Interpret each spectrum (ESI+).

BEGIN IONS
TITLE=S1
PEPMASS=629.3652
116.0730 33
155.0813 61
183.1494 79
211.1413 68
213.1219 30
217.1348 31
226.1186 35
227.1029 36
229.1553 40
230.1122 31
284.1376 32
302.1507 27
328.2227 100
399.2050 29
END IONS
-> Tentative composition C32H49N6O7+. Eluted at 4.2 min.
Candidates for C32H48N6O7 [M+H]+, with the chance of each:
CCC(C)C(NC(=O)C1CCCN1C(=O)C(Cc1ccccc1)NC(=O)C1CCCN1C(=O)CN)C(=O)NC(C(=O)O)C(C)C 0.20
CCC(C)C(NC(=O)C(NC(=O)C1CCCN1C(=O)C(Cc1ccccc1)NC(=O)C1CCCN1C(=O)CN)C(C)C)C(=O)O 0.04
none of these 0.76
Assigned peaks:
m/z 155.0813 C7H11N2O2+
m/z 183.1494 C10H19N2O+
m/z 213.1219 C10H17N2O3+
m/z 226.1186 C10H16N3O3+
m/z 229.1553 C11H21N2O3+
m/z 230.1122 C9H16N3O4+
m/z 284.1376 C16H18N3O2+
m/z 328.2227 C16H30N3O4+

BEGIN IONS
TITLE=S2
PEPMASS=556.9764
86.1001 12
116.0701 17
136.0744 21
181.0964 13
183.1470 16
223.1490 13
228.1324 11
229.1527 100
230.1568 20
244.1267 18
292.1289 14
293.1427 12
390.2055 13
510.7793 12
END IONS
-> Low-mass fragments fit 116.0701 C5H10NO2+. Formula: undetermined. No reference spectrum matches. Eluted at 4.4 min.

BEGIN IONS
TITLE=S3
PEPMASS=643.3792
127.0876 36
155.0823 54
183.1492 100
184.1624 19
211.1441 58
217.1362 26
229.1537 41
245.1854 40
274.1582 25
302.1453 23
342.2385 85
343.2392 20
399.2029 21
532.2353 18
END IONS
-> Tentative composition C33H51N6O7+. Eluted at 4.4 min.
Candidates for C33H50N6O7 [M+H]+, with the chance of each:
CCC(C)C(NC(=O)C1CCCN1C(=O)C(Cc1ccccc1)NC(=O)C1CCCN1C(=O)CN)C(=O)NC(CC(C)C)C(=O)O 0.10
CCC(C)C(NC(=O)C(NC(=O)C1CCCN1C(=O)C(Cc1ccccc1)NC(=O)C1CCCN1C(=O)CN)C(C)CC)C(=O)O 0.10
none of these 0.80
Assigned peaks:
m/z 155.0823 C7H11N2O2+
m/z 183.1492 C10H19N2O+
m/z 211.1441 C11H19N2O2+
m/z 229.1537 C11H21N2O3+
m/z 245.1854 C12H25N2O3+
m/z 274.1582 C20H20N+
m/z 302.1453 C11H20N5O5+
m/z 342.2385 C17H32N3O4+
m/z 399.2029 C21H27N4O4+

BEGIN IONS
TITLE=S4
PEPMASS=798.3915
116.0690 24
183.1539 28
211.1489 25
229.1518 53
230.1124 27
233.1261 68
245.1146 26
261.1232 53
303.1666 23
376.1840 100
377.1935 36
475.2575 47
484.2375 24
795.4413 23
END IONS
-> Ion C40H56N5O12+, likely [M+H]+ of C40H55N5O12; structure open. A better scan would help confirm this. Eluted at 4.4 min.
Assigned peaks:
m/z 211.1489 C16H19+
m/z 230.1124 C9H16N3O4+
m/z 261.1232 C14H17N2O3+

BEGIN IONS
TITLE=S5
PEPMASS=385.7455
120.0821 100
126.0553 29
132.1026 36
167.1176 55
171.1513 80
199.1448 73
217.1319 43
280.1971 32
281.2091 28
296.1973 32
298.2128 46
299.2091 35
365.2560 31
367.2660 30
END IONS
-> Low-mass fragments fit 132.1026 C6H14NO2+, 126.0553 C6H8NO2+. Formula: undetermined. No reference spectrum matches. Eluted at 4.5 min.

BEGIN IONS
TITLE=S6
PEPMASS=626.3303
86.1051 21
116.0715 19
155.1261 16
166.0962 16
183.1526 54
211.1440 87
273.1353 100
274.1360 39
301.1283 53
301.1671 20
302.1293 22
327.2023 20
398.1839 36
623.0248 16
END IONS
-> Ion C31H44N7O7+, likely [M+H]+ of C31H43N7O7; structure open. A better scan would help confirm this. Eluted at 4.9 min.
Assigned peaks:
m/z 116.0715 C5H10NO2+
m/z 166.0962 C8H12N3O+
m/z 211.1440 C11H19N2O2+
m/z 327.2023 C15H27N4O4+
m/z 398.1839 C20H24N5O4+

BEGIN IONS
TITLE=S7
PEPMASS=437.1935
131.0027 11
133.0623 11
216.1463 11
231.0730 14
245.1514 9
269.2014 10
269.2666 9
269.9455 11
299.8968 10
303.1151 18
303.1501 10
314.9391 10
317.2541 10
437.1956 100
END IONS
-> Tentative composition C24H30NaO6+. Another ion of the same compound would help confirm this. Eluted at 6.1 min.

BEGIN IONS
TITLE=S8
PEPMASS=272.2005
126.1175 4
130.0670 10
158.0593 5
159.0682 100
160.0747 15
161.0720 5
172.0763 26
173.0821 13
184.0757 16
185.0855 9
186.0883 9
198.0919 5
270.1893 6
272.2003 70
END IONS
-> Tentatively 2-Nonylquinolin-4(1h)-One, CCCCCCCCCc1cc(=O)c2ccccc2[nH]1 or a related isomer (C18H25NO, [M+H]+). A better scan would help confirm this. Eluted at 6.4 min.
Candidates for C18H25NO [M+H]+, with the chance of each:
2-Nonylquinolin-4(1h)-One, CCCCCCCCCc1cc(=O)c2ccccc2[nH]1 0.25
3-methyl-2-octyl-1H-quinolin-4-one, CCCCCCCCc1[nH]c2ccccc2c(=O)c1C 0.15
none of these 0.60
Assigned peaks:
m/z 158.0593 C10H8NO+
m/z 160.0747 C10H10NO+
m/z 172.0763 C11H10NO+
m/z 272.2003 C18H26NO+ (precursor)

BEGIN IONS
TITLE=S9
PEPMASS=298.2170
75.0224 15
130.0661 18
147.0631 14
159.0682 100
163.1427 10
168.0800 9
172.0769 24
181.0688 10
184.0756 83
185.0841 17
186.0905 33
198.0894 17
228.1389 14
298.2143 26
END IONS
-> Ranked ion formulas (unconfirmed): C20H28NO+ 0.87. If right, neutral C20H27NO, [M+H]+. Assuming C20H28NO+: fragment formulas: 228.1389 C15H18NO+, 198.0894 C13H12NO+, 186.0905 C12H12NO+, 184.0756 C12H10NO+, 168.0800 C12H10N+, 130.0661 C9H8N+. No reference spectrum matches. Eluted at 7.1 min.

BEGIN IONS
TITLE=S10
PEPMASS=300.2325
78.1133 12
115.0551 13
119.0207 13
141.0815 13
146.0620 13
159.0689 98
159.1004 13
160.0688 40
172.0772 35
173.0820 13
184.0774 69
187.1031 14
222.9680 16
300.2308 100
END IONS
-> Tentative composition C20H30NO+. Eluted at 7.1 min.

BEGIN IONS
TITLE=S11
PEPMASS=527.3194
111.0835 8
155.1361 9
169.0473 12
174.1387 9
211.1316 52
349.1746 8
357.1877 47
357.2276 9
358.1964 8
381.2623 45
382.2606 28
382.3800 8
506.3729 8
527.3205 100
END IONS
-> Tentatively Rha-C10-C10, CCCCCCCC(CC(=O)O)OC(=O)CC(CCCCCCC)OC1OC(C)C(O)C(O)C1O or a related isomer (C26H48O9, [M+Na]+). Eluted at 7.4 min.
Candidates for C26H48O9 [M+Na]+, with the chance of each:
Rha-C10-C10, CCCCCCCC(CC(=O)O)OC(=O)CC(CCCCCCC)OC1OC(C)C(O)C(O)C1O 0.52
CC1OC(OCCCCCCCCCC(=O)OCCCCCCCCCC(=O)O)C(O)C(O)C1O 0.05
CCCCCCCCC(OC(=O)CC(CCCCCCC)OC1OC(C)C(O)C(O)C1O)C(=O)O 0.05
none of these 0.38
Assigned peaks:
m/z 169.0473 C6H10NaO4+
m/z 211.1316 C12H19O3+
m/z 357.2276 C19H33O6+
m/z 527.3205 C26H48NaO9+ (precursor)

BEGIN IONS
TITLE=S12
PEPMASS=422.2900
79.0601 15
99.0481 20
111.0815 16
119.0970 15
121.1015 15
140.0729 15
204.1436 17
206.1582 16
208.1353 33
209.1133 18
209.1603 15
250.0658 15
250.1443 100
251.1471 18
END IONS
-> Tentative composition C24H40NO5+. Some main peaks are unassigned, so the spectrum may be mixed. Eluted at 7.9 min.

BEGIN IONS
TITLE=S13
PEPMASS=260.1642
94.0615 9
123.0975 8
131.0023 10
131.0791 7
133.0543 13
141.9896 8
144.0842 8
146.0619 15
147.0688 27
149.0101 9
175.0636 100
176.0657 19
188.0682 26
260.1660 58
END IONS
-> Tentatively 2-heptyl-3-hydroxy-4(1H)-Quinolone, CCCCCCCc1nc2ccccc2c(O)c1O or a related isomer (C16H21NO2, [M+H]+). A better scan would help confirm this. Eluted at 8.0 min.
Candidates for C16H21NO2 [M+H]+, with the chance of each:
2-heptyl-3-hydroxy-4(1H)-Quinolone, CCCCCCCc1nc2ccccc2c(O)c1O 0.35
none of these 0.65

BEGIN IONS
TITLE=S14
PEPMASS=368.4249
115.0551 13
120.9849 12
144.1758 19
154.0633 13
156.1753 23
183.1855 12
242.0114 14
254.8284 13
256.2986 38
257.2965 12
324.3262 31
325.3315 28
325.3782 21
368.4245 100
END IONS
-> Ion formula C25H54N+; adduct and structure open. Eluted at 8.3 min.

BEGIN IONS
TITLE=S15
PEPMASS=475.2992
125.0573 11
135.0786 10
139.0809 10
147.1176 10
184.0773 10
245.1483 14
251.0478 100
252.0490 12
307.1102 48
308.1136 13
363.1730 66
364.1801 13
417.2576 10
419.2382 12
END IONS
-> Ion formula C28H44O4P+; adduct and structure open. A better scan would help confirm this. Eluted at 8.4 min.

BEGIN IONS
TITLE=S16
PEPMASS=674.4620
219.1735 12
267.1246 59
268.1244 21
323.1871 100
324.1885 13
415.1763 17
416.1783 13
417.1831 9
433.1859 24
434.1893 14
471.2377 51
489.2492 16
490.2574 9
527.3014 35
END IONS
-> Tentative composition C39H64NO8+. Another ion of the same compound would help confirm this. Eluted at 8.5 min.
Assigned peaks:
m/z 219.1735 C15H23O+
m/z 433.1859 C23H29O8+
m/z 489.2492 C27H37O8+

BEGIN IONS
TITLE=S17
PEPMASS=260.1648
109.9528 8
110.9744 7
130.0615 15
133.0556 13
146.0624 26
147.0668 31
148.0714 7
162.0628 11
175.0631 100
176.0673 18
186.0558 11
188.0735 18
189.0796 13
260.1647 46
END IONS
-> Likely 2-heptyl-3-hydroxy-4(1H)-Quinolone, CCCCCCCc1nc2ccccc2c(O)c1O or a close isomer (C16H21NO2, [M+H]+). Eluted at 8.6 min.
Candidates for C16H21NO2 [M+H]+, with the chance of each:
2-heptyl-3-hydroxy-4(1H)-Quinolone, CCCCCCCc1nc2ccccc2c(O)c1O 0.43
none of these 0.57

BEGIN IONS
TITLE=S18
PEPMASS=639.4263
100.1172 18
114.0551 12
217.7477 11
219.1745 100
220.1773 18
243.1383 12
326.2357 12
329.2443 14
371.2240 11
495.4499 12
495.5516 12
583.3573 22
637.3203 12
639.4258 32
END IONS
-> Tentative composition C39H59O7+. Another ion of the same compound would help confirm this. Eluted at 8.6 min.
Assigned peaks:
m/z 219.1745 C15H23O+
m/z 243.1383 C16H19O2+
m/z 329.2443 C22H33O2+
m/z 583.3573 C35H51O7+ loss of C4H8
m/z 639.4258 C39H59O7+ (precursor)

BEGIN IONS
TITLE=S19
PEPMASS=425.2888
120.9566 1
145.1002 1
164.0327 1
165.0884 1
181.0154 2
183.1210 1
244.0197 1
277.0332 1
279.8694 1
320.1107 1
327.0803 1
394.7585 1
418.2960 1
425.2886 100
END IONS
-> Tentative composition C22H42NaO6+. A better scan would help confirm this. Eluted at 8.6 min.

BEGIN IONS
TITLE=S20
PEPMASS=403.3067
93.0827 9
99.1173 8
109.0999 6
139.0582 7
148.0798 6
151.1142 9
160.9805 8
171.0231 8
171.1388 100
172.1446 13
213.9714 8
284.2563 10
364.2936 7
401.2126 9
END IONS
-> Likely Triethylene glycol bis(2-ethylhexanoate), CCCCC(CC)C(=O)OCCOCCOCCOC(=O)C(CC)CCCC or a close isomer (C22H42O6, [M+H]+). Eluted at 8.7 min.
Candidates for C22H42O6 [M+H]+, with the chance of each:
Triethylene glycol bis(2-ethylhexanoate), CCCCC(CC)C(=O)OCCOCCOCCOC(=O)C(CC)CCCC 0.38
2-[2-[2-(2-ethylhexanoyloxy)ethoxy]ethoxy]ethyl octanoate, CCCCCCCC(=O)OCCOCCOCCOC(=O)C(CC)CCCC 0.04
none of these 0.58
Assigned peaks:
m/z 99.1173 C7H15+
m/z 109.0999 C8H13+
m/z 171.1388 C10H19O2+

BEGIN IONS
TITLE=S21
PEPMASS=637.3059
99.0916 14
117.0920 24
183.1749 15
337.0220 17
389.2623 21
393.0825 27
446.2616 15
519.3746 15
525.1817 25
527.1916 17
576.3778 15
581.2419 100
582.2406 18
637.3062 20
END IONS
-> Tentative composition C23H46N6NaO13+. A better scan would help confirm this. Eluted at 8.7 min.
Assigned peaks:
m/z 99.0916 C5H11N2+
m/z 183.1749 C12H23O+
m/z 581.2419 C19H38N6NaO13+ loss of C4H8
m/z 637.3062 C23H46N6NaO13+ (precursor)

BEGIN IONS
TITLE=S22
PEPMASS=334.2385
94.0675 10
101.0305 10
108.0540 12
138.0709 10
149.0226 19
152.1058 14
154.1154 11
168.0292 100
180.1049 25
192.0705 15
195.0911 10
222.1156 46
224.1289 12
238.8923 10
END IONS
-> Tentative composition C20H32NO3+. A better scan would help confirm this. Some main peaks are unassigned, so the spectrum may be mixed. Eluted at 8.7 min.

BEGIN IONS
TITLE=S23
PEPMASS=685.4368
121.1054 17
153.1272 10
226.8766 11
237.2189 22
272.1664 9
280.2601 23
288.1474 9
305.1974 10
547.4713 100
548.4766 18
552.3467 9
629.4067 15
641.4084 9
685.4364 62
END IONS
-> Formula: undetermined. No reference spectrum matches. Eluted at 8.9 min.

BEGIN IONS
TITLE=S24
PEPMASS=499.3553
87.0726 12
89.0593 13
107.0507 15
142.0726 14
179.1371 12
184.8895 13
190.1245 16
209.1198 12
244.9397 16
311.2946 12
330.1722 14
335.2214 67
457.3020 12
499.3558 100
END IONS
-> Low-mass fragments fit 89.0593 C4H9O2+. Formula: undetermined. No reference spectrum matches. Eluted at 8.9 min.

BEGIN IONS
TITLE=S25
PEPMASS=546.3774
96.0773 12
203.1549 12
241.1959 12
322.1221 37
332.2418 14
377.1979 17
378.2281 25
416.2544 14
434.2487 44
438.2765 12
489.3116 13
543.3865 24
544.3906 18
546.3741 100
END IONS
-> Formula: undetermined. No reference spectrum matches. Eluted at 9.0 min.

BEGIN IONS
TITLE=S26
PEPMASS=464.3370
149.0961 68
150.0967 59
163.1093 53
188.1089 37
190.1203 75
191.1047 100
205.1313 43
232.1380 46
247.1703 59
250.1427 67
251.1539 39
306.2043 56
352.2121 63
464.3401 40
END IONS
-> Formula: undetermined. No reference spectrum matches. Eluted at 9.1 min.

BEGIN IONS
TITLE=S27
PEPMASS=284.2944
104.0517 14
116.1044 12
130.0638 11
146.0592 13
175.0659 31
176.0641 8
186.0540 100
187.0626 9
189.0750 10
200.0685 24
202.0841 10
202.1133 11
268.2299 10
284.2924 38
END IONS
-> Tentative composition C18H38NO+. A better scan would help confirm this. Some main peaks are unassigned, so the spectrum may be mixed. Eluted at 9.2 min.

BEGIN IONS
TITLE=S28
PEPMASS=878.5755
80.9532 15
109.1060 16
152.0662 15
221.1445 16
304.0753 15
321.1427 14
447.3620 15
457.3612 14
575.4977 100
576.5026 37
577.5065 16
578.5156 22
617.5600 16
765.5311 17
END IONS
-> Tentative composition C45H85NO13P+. Eluted at 9.3 min.
Assigned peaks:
m/z 321.1427 C14H26O6P+
m/z 578.5156 C36H68NO4+

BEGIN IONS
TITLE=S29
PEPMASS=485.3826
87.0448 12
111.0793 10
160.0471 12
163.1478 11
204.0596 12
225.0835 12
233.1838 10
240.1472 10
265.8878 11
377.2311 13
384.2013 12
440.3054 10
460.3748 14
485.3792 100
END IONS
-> Tentative composition C28H53O6+. Eluted at 9.4 min.

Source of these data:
Organism listed for the study: Homo sapiens
Instrument: maXis
Preparation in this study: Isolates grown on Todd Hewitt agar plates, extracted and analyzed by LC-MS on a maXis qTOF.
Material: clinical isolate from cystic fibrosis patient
Medium: Todd Hewitt agar
Study: CF Strains Todd Hewitt Agar
MassIVE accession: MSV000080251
